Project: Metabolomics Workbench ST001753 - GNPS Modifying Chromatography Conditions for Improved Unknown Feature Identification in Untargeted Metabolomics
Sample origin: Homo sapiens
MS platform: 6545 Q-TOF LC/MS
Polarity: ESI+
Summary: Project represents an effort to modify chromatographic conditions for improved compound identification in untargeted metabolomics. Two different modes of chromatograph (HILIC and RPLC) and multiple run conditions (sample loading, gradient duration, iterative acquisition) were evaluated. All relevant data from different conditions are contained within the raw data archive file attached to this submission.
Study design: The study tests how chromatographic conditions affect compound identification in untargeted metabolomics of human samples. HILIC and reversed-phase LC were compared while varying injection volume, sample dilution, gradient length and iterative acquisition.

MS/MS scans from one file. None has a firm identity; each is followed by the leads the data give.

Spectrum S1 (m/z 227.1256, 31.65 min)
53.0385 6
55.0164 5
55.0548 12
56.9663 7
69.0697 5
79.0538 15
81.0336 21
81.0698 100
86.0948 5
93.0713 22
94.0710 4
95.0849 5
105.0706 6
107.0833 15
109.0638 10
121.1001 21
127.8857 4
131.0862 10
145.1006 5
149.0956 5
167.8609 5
C12H19O4+; most likely C12H18O4 as [M+H]+. No structure assigned.
Assigned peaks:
  m/z 149.0956 C10H13O+ loss of C2H6O3
  m/z 145.1006 C11H13+ loss of CH6O4
  m/z 131.0862 C10H11+ loss of C2H8O4
  m/z 121.1001 C9H13+
  m/z 109.0638 C7H9O+
  m/z 105.0706 C8H9+
  m/z 95.0849 C7H11+
  m/z 81.0698 C6H9+
  m/z 81.0336 C5H5O+
  m/z 79.0538 C6H7+
  m/z 69.0697 C5H9+
  m/z 55.0548 C4H7+
  m/z 53.0385 C4H5+

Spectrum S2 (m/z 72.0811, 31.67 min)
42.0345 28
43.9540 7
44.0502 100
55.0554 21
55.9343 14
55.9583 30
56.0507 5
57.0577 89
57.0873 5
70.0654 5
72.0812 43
Ion formula probably C4H10N+.
Assigned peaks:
  m/z 72.0812 precursor
  m/z 55.0554 C4H7+ loss of NH3
  m/z 44.0502 C2H6N+ loss of C2H4
  m/z 42.0345 C2H4N+ loss of C2H6

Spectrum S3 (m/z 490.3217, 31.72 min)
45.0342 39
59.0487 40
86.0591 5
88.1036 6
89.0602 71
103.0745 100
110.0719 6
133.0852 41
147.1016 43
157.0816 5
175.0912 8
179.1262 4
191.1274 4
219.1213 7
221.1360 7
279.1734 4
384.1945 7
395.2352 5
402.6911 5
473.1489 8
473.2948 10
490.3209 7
[M+NH4]+ of C21H44O11; best candidate, uncertain: COCCOCCOCCOCCOCCOCCOCCOCCOCCOCCO. Class: Organooxygen compounds.
Structure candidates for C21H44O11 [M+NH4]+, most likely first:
  0.69 COCCOCCOCCOCCOCCOCCOCCOCCOCCOCCO
  0.31 none of these
Assigned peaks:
  m/z 490.3209 precursor
  m/z 473.2948 C21H45O11+ loss of NH3
  m/z 219.1213 C10H19O5+
  m/z 191.1274 C9H19O4+
  m/z 179.1262 C8H19O4+
  m/z 147.1016 C7H15O3+
  m/z 133.0852 C6H13O3+
  m/z 103.0745 C5H11O2+
  m/z 89.0602 C4H9O2+
  m/z 59.0487 C3H7O+
  m/z 45.0342 C2H5O+

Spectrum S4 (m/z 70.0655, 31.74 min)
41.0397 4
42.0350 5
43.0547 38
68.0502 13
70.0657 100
Composition C4H8N+; not identified further.
Assigned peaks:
  m/z 70.0657 precursor
  m/z 43.0547 C3H7+ loss of HCN
  m/z 41.0397 C3H5+ loss of CH3N

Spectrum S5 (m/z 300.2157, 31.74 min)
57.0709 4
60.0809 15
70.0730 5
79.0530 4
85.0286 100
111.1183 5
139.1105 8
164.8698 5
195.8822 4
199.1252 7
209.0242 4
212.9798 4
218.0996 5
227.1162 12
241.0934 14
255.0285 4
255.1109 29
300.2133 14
Tentatively the lipid CAR 9:1 (C16H29NO4, [M+H]+).
Assigned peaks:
  m/z 300.2133 precursor
  m/z 139.1105 C9H15O+
  m/z 85.0286 C4H5O2+
  m/z 79.0530 C6H7+
  m/z 60.0809 C3H10N+
  m/z 57.0709 C4H9+

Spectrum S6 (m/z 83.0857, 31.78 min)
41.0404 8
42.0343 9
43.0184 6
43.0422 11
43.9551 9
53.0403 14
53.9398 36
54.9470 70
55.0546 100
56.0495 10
Ion formula probably C6H11+. This spectrum alone may not be enough to confirm it. Much of the strong signal is not assigned to this ion.

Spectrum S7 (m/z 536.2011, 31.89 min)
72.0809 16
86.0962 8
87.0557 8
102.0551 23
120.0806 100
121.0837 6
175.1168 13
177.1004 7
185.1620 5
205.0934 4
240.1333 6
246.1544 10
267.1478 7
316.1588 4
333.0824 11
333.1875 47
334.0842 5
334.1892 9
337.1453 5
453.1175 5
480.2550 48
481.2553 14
Small ions: 120.0806 C8H10N+, 102.0551 C4H8NO2+, 87.0557 C3H7N2O+, 86.0962 C5H12N+, 72.0809 C4H10N+. Often a marker: 120.0806 (phenylalanine immonium); isomers are possible.

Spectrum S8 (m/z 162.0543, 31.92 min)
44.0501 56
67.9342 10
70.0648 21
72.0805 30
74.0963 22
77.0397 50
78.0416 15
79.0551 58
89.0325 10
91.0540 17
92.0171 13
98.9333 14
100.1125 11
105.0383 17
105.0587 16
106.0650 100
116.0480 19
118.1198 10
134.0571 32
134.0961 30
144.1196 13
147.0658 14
C9H8NO2+; most likely C9H7NO2 as [M+H]+. No structure assigned.
